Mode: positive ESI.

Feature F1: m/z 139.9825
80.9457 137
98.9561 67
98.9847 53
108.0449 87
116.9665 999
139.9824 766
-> Reads as inorganic or metal-containing ion. This scan alone may not settle the call. RT = 2.1 min

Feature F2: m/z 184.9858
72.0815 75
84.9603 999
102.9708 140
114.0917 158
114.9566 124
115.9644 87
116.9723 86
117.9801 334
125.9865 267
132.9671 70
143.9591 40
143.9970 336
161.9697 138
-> Reads as inorganic or metal-containing ion. RT = 2.1 min

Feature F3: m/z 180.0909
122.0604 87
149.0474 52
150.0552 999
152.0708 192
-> Fragments with one fitting formula: 152.0708 C8H10NO2+, 122.0604 C7H8NO+. No confident formula. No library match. RT = 2.2 min

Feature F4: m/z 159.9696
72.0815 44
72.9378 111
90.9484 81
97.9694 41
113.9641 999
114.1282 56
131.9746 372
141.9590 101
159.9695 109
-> Reads as inorganic or metal-containing ion. RT = 2.2 min

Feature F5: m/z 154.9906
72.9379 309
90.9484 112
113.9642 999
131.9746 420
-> Reads as inorganic or metal-containing ion. RT = 2.3 min

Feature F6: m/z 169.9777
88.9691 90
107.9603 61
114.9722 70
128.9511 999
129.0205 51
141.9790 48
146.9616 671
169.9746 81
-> Reads as inorganic or metal-containing ion. RT = 2.3 min

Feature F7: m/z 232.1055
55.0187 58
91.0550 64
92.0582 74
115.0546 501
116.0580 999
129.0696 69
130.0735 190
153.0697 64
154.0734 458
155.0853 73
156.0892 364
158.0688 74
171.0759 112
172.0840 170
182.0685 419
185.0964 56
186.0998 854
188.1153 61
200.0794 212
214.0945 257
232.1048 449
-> Ion formula C14H15O3+; adduct and structure open. What was isolated is the M+1 isotope of that ion. RT = 2.3 min

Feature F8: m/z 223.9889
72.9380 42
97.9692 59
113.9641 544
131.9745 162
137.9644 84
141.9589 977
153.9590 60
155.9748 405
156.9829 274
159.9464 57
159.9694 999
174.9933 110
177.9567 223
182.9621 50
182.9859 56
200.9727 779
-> Reads as inorganic or metal-containing ion. RT = 2.4 min

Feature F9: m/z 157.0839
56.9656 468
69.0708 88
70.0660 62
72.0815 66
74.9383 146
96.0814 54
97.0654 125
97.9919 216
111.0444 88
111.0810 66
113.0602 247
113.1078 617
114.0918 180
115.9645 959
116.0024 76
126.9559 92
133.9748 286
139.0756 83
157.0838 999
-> Ion formula C6H14NaO3+; adduct and structure open. This ion alone may not settle the call. Much of the strong signal is not assigned to this ion. RT = 2.4 min

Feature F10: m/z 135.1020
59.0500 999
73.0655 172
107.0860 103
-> [M+H]+ of C6H14O3, probably Diglyme, COCCOCCOC. RT = 2.5 min.
Peak assignments: 59.0500 C3H7O+ (C3H8O2 lost) | 73.0655 C4H9O+ (C2H6O2 lost)
Candidates for C6H14O3 [M+H]+, with the chance of each: Diglyme, COCCOCCOC, p=0.71 | not listed, p=0.29

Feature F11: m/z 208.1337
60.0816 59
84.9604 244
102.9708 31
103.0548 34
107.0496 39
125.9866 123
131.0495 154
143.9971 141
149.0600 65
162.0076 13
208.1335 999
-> Ion formula C12H18NO2+; adduct and structure open. RT = 2.6 min

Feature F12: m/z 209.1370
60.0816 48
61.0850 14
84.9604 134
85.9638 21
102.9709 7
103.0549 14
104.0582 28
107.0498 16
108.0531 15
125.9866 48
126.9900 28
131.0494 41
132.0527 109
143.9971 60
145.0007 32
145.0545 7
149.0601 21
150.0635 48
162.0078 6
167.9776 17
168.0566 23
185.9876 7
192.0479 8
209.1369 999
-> Ion formula C12H18NO2+; adduct and structure open. What was isolated is the M+1 isotope of that ion. RT = 2.6 min

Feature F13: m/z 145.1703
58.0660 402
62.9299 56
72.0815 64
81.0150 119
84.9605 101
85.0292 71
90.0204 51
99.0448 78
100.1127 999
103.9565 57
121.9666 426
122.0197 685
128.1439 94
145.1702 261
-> C8H21N2+; most likely C8H20N2 as [M+H]+. No structure assigned. RT = 2.6 min.
Peak assignments: 58.0660 C3H8N+ (C5H13N lost) | 72.0815 C4H10N+ (C4H11N lost) | 100.1127 C6H14N+ (C2H7N lost) | 128.1439 C8H18N+ (NH3 lost) | 145.1702 C8H21N2+ precursor

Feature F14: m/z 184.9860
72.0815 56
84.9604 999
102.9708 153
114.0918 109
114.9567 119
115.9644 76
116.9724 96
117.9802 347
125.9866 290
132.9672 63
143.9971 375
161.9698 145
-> Reads as inorganic or metal-containing ion. RT = 2.6 min

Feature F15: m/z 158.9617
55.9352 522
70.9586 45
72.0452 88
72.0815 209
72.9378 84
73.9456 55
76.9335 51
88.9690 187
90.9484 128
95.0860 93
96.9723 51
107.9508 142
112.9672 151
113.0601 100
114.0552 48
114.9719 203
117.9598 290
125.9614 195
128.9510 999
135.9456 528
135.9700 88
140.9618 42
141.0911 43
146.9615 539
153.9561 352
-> Reads as inorganic or metal-containing ion. RT = 2.6 min

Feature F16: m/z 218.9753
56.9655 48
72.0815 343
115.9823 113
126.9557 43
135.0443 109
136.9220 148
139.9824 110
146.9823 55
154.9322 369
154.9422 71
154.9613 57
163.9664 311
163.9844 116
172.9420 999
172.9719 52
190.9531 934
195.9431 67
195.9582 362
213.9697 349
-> Reads as inorganic or metal-containing ion. RT = 2.7 min

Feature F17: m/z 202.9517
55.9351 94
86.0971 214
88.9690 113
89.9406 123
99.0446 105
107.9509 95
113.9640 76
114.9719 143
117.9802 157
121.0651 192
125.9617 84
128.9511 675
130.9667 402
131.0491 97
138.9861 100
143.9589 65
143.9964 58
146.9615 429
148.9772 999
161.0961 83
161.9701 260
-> Reads as inorganic or metal-containing ion. RT = 2.7 min

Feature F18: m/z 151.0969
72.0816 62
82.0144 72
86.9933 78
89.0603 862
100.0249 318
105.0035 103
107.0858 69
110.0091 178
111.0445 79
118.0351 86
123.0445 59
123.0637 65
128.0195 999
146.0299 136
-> Ion formula C6H15O4+; adduct and structure open. Much of the strong signal is not assigned to this ion. RT = 2.8 min

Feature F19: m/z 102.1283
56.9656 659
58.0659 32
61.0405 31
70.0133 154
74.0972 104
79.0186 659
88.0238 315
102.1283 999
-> Ion formula probably C6H16N+. The call may need more than this one scan. Much of the strong signal is not assigned to this ion. RT = 2.8 min

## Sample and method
Organism: Piper sarmentosum
Acquired on: Q Exactive
Material: stem
Title: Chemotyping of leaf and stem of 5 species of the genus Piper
Keywords: piper
Accession: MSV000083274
